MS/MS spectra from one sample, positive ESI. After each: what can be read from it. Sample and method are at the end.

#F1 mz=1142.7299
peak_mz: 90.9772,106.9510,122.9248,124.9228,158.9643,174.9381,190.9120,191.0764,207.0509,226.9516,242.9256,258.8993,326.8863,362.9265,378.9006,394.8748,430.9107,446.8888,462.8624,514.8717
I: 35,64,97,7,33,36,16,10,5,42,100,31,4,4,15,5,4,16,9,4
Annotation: Reads as salt cluster ion (C16H16O32Na15K2+). Estimated probability 0.82. RT 57 s.

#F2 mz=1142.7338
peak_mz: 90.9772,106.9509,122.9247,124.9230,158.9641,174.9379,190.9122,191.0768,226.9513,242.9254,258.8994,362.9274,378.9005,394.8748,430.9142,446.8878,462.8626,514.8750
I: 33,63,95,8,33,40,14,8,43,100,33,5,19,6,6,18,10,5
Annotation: Reads as salt cluster ion (C16H16O32Na15K2+). Estimated probability 0.82. RT 58 s.

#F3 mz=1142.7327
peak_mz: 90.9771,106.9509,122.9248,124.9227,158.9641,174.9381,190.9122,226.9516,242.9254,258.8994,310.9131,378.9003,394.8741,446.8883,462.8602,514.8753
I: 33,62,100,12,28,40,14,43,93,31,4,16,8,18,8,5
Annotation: Reads as salt cluster ion (C16H16O32Na15K2+). Estimated probability 0.82. RT 61 s.

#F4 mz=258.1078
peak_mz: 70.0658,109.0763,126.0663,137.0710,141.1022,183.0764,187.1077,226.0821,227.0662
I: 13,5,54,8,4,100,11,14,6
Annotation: Mass differences fit CH4O to 226.0821, C2H5NO2 to 183.0764, C5H8O4 to 126.0663. Formula candidates: C10H16N3O5+ (score 0.76, explains 93%). If right, neutral C10H15N3O5, [M+H]+. If C10H16N3O5+: fragment formulas: 227.0662 C9H11N2O5+, 226.0821 C9H12N3O4+, 187.1077 C8H15N2O3+, 183.0764 C8H11N2O3+, 141.1022 C7H13N2O+, 137.0710 C7H9N2O+, 126.0663 C5H8N3O+, 109.0763 C6H9N2+, 70.0658 C4H8N+. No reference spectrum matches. RT 73 s.

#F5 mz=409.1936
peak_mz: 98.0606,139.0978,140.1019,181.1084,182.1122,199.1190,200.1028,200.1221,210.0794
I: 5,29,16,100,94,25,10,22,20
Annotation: Small ions: 139.0978 C6H11N4+, 98.0606 C5H8NO+. No confident formula. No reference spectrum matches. RT 78 s.

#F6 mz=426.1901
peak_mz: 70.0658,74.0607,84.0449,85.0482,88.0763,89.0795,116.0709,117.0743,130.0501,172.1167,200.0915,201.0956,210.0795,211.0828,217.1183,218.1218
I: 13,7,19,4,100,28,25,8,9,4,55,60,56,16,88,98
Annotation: Small ions: 130.0501 C5H8NO3+, 116.0709 C5H10NO2+, 88.0763 C4H10NO+, 84.0449 C4H6NO+. Often a marker: 84.0449 (glutamate or glutamine fragment); isomers are possible. No confident formula. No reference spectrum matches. RT 78 s.

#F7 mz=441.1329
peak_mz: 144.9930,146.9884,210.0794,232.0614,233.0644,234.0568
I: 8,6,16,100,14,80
assignment: C3H6NaO3S+,-,C7H16NO4S+,-,-,-
Annotation: Ion formula probably C14H30N2NaO8S2+. Estimated probability 0.86. RT 79 s.

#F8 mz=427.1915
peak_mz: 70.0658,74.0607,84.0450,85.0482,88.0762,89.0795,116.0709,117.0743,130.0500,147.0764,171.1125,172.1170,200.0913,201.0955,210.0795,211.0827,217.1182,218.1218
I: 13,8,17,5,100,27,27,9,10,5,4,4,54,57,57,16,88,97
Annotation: Small ions: 130.0500 C5H8NO3+, 116.0709 C5H10NO2+, 88.0762 C4H10NO+, 84.0450 C4H6NO+. Often a marker: 84.0450 (glutamate or glutamine fragment); isomers are possible. No confident formula. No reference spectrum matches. RT 79 s.

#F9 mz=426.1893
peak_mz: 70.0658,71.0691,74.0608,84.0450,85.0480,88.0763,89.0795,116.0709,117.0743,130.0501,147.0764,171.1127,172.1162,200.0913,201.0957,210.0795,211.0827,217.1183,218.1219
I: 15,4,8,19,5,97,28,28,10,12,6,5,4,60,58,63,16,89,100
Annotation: Small ions: 147.0764 C5H11N2O3+, 130.0501 C5H8NO3+, 116.0709 C5H10NO2+, 88.0763 C4H10NO+, 84.0450 C4H6NO+. Often a marker: 84.0450 (glutamate or glutamine fragment); isomers are possible. No confident formula. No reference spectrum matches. RT 81 s.

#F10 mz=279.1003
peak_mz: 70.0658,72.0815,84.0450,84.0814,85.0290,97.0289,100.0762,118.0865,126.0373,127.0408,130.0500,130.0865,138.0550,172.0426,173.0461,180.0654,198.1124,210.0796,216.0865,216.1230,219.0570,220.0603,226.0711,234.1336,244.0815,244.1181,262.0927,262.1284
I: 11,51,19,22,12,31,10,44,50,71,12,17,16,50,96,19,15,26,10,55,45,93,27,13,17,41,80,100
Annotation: Small ions: 130.0865 C6H12NO2+, 130.0500 C5H8NO3+, 118.0865 C5H12NO2+, 100.0762 C5H10NO+, 97.0289 C5H5O2+, 85.0290 C4H5O2+, 84.0814 C5H10N+, 84.0450 C4H6NO+. Often a marker: 84.0814 (lysine or pipecolate immonium), 84.0450 (glutamate or glutamine fragment); isomers are possible. No confident formula. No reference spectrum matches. RT 90 s.

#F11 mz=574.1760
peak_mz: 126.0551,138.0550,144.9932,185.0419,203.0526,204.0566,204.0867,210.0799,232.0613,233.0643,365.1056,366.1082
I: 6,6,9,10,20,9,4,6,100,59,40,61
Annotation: Small ions: 138.0550 C7H8NO2+, 126.0551 C6H8NO2+. No confident formula. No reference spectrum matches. RT 94 s.

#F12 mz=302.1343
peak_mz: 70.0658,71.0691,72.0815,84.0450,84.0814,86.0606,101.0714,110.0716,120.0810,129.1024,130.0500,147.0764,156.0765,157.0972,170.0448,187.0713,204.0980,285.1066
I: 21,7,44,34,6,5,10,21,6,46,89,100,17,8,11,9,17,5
assignment: C4H8N+,-,C4H10N+,C4H6NO+,C5H10N+,C4H8NO+,C4H9N2O+,C5H8N3+ loss of C7H12O6,C8H10N+ loss of C4H10N2O6,C6H13N2O+ loss of C6H7NO5,C5H8NO3+ loss of C7H12N2O3,C5H11N2O3+ loss of C7H9NO3,C6H10N3O2+ loss of C6H10O4,C7H13N2O2+ loss of C5H7NO4,C7H8NO4+ loss of C5H12N2O2,C7H11N2O4+ loss of C5H9NO2,C7H14N3O4+ loss of C5H6O2,-
Annotation: C12H20N3O6+; most likely C12H19N3O6 as [M+H]+. No structure assigned. Estimated probability 0.84. RT 103 s.

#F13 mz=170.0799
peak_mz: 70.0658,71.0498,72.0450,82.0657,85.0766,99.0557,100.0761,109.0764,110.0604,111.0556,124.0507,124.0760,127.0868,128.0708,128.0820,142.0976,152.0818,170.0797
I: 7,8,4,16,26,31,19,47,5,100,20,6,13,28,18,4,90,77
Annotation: Small ions: 128.0820 C5H10N3O+, 128.0708 C6H10NO2+, 124.0760 C7H10NO+, 124.0507 C5H6N3O+, 111.0556 C5H7N2O+, 110.0604 C6H8NO+, 109.0764 C6H9N2+, 100.0761 C5H10NO+, 99.0557 C4H7N2O+, 82.0657 C5H8N+. No confident formula. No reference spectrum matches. RT 106 s.

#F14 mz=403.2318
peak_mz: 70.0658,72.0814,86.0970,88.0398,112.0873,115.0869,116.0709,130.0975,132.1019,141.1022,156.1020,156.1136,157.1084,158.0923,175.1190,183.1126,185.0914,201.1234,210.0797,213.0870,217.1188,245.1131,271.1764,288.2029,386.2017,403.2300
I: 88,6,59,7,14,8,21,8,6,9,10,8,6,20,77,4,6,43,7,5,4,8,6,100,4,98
assignment: C4H8N+,C4H10N+,C5H12N+,C3H6NO2+,C5H10N3+,C5H11N2O+,C5H10NO2+,C5H12N3O+,C6H14NO2+,C7H13N2O+,C8H14NO2+,C7H14N3O+,C6H13N4O+,C6H12N3O2+,C6H15N4O2+,C9H15N2O2+,-,C9H17N2O3+,-,C9H13N2O4+ loss of C7H18N4O2,C9H17N2O4+ loss of C7H14N4O2,C10H17N2O5+ loss of C6H14N4O,C12H23N4O3+ loss of C4H8N2O3,C12H26N5O3+ loss of C4H5NO3,-,C16H31N6O6+ precursor
Annotation: [M+H]+ of C16H30N6O6; a weak lead is aspartylleucylarginine, CC(C)CC(NC(=O)C(N)CC(=O)O)C(=O)NC(CCCN=C(N)N)C(=O)O or something close to it. Class: Polypeptides. Estimated probability 0.52. RT 113 s.
Structure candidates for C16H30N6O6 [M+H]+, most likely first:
- aspartylleucylarginine, CC(C)CC(NC(=O)C(N)CC(=O)O)C(=O)NC(CCCN=C(N)N)C(=O)O: 29%
- Asp-Ile-Arg, CCC(C)C(NC(=O)C(N)CC(=O)O)C(=O)NC(CCCN=C(N)N)C(=O)O: 10%
- something else: 61%

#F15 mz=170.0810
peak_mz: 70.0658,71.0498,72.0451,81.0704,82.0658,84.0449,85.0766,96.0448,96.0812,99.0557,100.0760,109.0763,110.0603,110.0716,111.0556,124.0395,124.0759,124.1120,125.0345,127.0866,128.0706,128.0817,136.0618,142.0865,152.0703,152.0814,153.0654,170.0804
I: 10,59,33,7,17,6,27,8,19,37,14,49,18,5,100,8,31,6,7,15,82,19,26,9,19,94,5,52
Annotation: Ion formula C8H12NO3+; adduct and structure open. A better scan would help confirm this. Some main peaks are unassigned, so the spectrum may be mixed. RT 113 s.

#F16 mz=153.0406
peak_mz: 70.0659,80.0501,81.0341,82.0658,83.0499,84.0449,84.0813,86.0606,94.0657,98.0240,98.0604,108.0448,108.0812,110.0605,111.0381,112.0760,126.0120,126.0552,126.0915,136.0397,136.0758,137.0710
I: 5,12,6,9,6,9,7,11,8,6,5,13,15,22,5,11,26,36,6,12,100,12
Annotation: Ion formula probably C5H5N4O2+. A better scan would help confirm this. Some main peaks are unassigned, so the spectrum may be mixed. RT 118 s.

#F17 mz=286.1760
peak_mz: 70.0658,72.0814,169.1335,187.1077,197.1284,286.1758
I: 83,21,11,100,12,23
assignment: C4H8N+,C4H10N+,C9H17N2O+ loss of C4H7NO3,C8H15N2O3+ loss of C5H9NO,C10H17N2O2+ loss of C3H7NO2,C13H24N3O4+ precursor
Annotation: [M+H]+ of C13H23N3O4; a weak lead is Val-Pro-Ala, CC(NC(=O)C1CCCN1C(=O)C(N)C(C)C)C(=O)O or something close to it. Estimated probability 0.50. RT 119 s.

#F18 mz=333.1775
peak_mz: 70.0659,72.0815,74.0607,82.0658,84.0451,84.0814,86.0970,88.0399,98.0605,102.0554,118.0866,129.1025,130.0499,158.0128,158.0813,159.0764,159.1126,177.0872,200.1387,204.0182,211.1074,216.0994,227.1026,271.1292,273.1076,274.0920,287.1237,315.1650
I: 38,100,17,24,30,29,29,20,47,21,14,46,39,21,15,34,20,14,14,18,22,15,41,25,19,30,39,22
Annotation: Small ions: 159.1126 C7H15N2O2+, 159.0764 C6H11N2O3+, 158.0813 C7H12NO3+, 130.0499 C5H8NO3+, 129.1025 C6H13N2O+, 118.0866 C5H12NO2+, 102.0554 C4H8NO2+, 98.0605 C5H8NO+, 88.0399 C3H6NO2+, 86.0970 C5H12N+, 84.0814 C5H10N+, 82.0658 C5H8N+. Often a marker: 86.0970 (leucine or isoleucine immonium), 84.0814 (lysine or pipecolate immonium); isomers are possible. No confident formula. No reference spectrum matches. RT 124 s.

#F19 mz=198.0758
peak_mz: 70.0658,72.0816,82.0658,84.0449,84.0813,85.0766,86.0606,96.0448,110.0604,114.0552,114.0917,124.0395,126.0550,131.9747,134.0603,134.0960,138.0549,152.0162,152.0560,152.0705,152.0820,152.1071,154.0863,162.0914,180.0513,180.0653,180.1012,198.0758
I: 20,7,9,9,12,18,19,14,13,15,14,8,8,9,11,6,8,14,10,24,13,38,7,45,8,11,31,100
assignment: C4H8N+ loss of C5H4O4,-,C5H8N+ loss of C4H4O4,C4H6NO+ loss of C5H6O3,C5H10N+ loss of C4H2O4,-,C4H8NO+ loss of C5H4O3,C5H6NO+ loss of C4H6O3,C6H8NO+ loss of C3H4O3,C5H8NO2+ loss of C4H4O2,C6H12NO+ loss of C3O3,C6H6NO2+ loss of C3H6O2,C6H8NO2+ loss of C3H4O2,-,C8H8NO+ loss of CH2O2 + H2O,-,C7H8NO2+ loss of C2H4O2,-,-,C8H10NO2+ loss of CH2O2,-,-,C8H12NO2+ loss of CO2,-,-,C9H10NO3+ loss of H2O,-,C9H12NO4+ precursor
Annotation: Ion formula probably C9H12NO4+. Estimated probability 0.63. RT 126 s.

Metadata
Organism or sample type: Streptomyces clavuligerus
Acquired on: Q Exactive
Extract: methanol
Genotype: nocE overexpression
Project: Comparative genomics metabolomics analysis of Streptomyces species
